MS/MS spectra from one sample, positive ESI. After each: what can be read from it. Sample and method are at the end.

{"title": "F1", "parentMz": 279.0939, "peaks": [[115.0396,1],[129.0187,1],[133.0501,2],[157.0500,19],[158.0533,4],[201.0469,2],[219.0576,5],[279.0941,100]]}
Tentative composition C18H16OP+. It comes off at 12.1 min.

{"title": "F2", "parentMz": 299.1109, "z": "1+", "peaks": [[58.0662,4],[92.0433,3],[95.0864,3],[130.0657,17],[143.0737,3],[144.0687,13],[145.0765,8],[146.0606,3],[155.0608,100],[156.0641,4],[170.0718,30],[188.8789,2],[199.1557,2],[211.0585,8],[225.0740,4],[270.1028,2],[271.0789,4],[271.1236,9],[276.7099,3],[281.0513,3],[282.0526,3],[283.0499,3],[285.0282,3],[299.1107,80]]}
Tentative composition C12H20NaO7+. It comes off at 11.2 min.

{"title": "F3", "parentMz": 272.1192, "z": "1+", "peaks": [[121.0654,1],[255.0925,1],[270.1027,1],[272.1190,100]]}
Ion formula C18H14N3+; adduct and structure open. This scan alone may not settle the call. It comes off at 11.1 min.

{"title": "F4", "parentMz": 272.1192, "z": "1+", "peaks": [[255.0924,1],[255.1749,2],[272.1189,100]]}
Ion formula C18H14N3+; adduct and structure open. This scan alone may not settle the call. It comes off at 11.5 min.

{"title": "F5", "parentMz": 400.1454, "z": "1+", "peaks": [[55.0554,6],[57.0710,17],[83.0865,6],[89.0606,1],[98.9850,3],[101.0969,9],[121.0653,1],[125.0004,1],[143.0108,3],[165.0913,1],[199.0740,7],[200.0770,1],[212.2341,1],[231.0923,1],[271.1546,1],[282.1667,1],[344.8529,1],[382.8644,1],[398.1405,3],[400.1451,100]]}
By mass alone: 121.0653 C8H9O+, 101.0969 C6H13O+. It comes off at 11.0 min.

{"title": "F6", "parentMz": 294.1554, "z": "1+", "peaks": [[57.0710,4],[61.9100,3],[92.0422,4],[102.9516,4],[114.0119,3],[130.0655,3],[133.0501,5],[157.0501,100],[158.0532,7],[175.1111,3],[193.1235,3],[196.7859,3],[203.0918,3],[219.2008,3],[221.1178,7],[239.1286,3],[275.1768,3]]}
Likely Triethyl citrate, CCOC(=O)CC(O)(CC(=O)OCC)C(=O)OCC (C12H20O7, [M+NH4]+). Class: Carboxylic acids and derivatives. Estimated probability 0.87. It comes off at 11.8 min.
Ranked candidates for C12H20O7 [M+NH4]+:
Triethyl citrate, CCOC(=O)CC(O)(CC(=O)OCC)C(=O)OCC, p=0.87
not listed, p=0.13
Fragment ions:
133.0501 = C5H9O4+
57.0710 = C4H9+

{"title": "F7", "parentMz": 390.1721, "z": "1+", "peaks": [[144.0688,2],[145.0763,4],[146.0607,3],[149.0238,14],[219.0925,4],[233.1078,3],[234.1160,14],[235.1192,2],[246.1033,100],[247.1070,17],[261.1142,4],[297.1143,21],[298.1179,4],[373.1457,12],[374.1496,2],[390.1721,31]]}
Tentative composition C25H20N5+. Estimated probability 0.66. It comes off at 11.3 min.
Fragment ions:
390.1721 = precursor
373.1457 = C25H17N4+ (loss of NH3)
297.1143 = C19H13N4+ (loss of C6H7N)
261.1142 = C16H13N4+
246.1033 = C16H12N3+
234.1160 = C16H14N2+•

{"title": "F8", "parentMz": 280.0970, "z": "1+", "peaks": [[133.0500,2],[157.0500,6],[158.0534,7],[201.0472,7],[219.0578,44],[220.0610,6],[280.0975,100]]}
Tentative composition C18H16OP+. What was isolated is the M+1 isotope of that ion. It comes off at 11.8 min.

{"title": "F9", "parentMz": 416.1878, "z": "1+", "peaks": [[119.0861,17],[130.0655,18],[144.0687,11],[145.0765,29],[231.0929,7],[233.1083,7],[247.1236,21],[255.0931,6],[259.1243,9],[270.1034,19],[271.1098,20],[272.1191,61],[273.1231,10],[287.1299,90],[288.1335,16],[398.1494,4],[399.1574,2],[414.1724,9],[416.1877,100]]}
By mass alone: 145.0765 C9H9N2+, 130.0655 C9H8N+, 119.0861 C9H11+. Often a marker: 130.0655 (indole methylene); isomers are possible. Formula candidates: C27H22N5+ 0.10. It comes off at 11.4 min.

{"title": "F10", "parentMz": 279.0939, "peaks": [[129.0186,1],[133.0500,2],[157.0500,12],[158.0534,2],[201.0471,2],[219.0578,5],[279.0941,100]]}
Tentative composition C18H16OP+. It comes off at 11.0 min.

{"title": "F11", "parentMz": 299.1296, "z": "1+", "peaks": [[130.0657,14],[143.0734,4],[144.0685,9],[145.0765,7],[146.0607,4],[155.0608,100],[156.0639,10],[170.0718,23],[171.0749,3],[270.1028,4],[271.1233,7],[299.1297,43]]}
By mass alone: 145.0765 C9H9N2+, 130.0657 C9H8N+. Formula candidates: C11H19N6O2S+ 0.28. It comes off at 11.2 min.

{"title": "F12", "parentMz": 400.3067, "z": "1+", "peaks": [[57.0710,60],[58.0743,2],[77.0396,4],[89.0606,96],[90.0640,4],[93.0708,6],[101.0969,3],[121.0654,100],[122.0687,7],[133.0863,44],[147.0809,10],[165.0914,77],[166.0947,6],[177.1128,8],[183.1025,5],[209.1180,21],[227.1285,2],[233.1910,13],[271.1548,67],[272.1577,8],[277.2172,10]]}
Likely Triton X-45(n=4), CC(C)(C)CC(C)(C)c1ccc(OCCOCCOCCOCCO)cc1 (C22H38O5, [M+NH4]+). Class: Benzene and substituted derivatives. Estimated probability 0.78. It comes off at 11.1 min.
Ranked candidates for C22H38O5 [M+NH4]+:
Triton X-45(n=4), CC(C)(C)CC(C)(C)c1ccc(OCCOCCOCCOCCO)cc1, p=0.78
not listed, p=0.22
Fragment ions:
271.1548 = C14H23O5+ (*c1ccc(OCCOCCOCCOCCO)cc1)
209.1180 = C12H17O3+
183.1025 = C10H15O3+
165.0914 = C10H13O2+
147.0809 = C10H11O+
121.0654 = C8H9O+
93.0708 = C7H9+
57.0710 = C4H9+ (*C(C)(C)C)

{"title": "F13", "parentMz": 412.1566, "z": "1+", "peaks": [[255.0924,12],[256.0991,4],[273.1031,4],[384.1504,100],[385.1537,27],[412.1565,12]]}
Formula candidates: C20H28Cl2N3O2+ 0.20. It comes off at 11.0 min.

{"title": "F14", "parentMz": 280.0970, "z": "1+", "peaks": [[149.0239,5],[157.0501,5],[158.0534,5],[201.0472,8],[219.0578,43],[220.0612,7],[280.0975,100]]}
Tentative composition C18H16OP+. What was isolated is the M+1 isotope of that ion. It comes off at 11.3 min.

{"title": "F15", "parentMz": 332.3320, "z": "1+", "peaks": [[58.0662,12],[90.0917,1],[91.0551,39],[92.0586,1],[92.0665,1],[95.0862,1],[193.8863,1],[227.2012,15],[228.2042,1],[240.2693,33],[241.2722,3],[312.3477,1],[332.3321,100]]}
[M]+ of C23H42N; a weak lead is Benzyl-dimethyl-tetradecylammonium, CCCCCCCCCCCCCC[N+](C)(C)Cc1ccccc1 or something close to it. The call may need more than this one scan. Estimated probability 0.57. It comes off at 11.7 min.
Ranked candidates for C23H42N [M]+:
Benzyl-dimethyl-tetradecylammonium, CCCCCCCCCCCCCC[N+](C)(C)Cc1ccccc1, p=0.57
not listed, p=0.43
Fragment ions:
332.3321 = precursor
240.2693 = C16H34N+ (loss of C7H8)
91.0551 = C7H7+
58.0662 = C3H8N+

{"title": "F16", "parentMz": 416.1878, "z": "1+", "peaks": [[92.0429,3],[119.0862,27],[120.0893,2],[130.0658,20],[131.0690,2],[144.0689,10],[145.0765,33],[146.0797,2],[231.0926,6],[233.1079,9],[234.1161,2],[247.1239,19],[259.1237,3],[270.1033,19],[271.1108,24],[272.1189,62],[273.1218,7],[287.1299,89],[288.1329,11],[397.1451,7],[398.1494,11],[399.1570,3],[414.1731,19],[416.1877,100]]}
By mass alone: 145.0765 C9H9N2+, 130.0658 C9H8N+, 119.0862 C9H11+. Often a marker: 130.0658 (indole methylene); isomers are possible. It comes off at 11.9 min.

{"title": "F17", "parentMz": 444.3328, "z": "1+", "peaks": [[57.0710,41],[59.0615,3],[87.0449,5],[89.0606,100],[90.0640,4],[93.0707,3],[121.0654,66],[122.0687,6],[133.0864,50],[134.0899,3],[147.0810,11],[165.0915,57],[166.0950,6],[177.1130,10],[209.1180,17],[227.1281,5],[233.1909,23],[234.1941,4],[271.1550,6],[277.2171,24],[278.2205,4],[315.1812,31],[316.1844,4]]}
Likely CC(C)(C)CC(C)(C)c1ccc(OCCOCCOCCOCCOCCO)cc1 (C24H42O6, [M+NH4]+). Class: Benzene and substituted derivatives. Estimated probability 0.76. It comes off at 11.0 min.
Ranked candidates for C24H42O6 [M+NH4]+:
CC(C)(C)CC(C)(C)c1ccc(OCCOCCOCCOCCOCCO)cc1, p=0.76
not listed, p=0.24
Fragment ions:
315.1812 = C16H27O6+ (*c1ccc(OCCOCCOCCOCCOCCO)cc1)
271.1550 = C14H23O5+
233.1909 = C16H25O+ (*CCOc1ccc(C(C)(C)CC(C)(C)C)cc1)
227.1281 = C12H19O4+
209.1180 = C12H17O3+
165.0915 = C10H13O2+
147.0810 = C10H11O+
121.0654 = C8H9O+
87.0449 = C4H7O2+
57.0710 = C4H9+ (*C(C)(C)C)

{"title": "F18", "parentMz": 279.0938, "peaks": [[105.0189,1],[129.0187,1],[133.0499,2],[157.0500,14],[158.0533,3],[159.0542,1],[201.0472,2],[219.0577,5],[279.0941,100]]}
Tentative composition C18H16OP+. It comes off at 11.5 min.

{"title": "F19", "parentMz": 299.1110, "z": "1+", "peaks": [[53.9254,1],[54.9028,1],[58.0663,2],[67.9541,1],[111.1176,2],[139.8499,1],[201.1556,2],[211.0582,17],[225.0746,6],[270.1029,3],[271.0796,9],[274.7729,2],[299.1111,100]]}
Likely Triethyl citrate, CCOC(=O)CC(O)(CC(=O)OCC)C(=O)OCC (C12H20O7, [M+Na]+). Class: Carboxylic acids and derivatives. Estimated probability 0.89. It comes off at 12.0 min.
Ranked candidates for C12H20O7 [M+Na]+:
Triethyl citrate, CCOC(=O)CC(O)(CC(=O)OCC)C(=O)OCC, p=0.89
not listed, p=0.11
Fragment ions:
299.1111 = precursor
271.0796 = C10H16NaO7+ (loss of C2H4)
225.0746 = C9H14NaO5+ (loss of C3H6O2)
211.0582 = C8H12NaO5+ (loss of C4H8O2)
111.1176 = C8H15+

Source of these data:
Source: Homo sapiens
Instrument: Q Exactive
Run details: material: cultured cells
Study: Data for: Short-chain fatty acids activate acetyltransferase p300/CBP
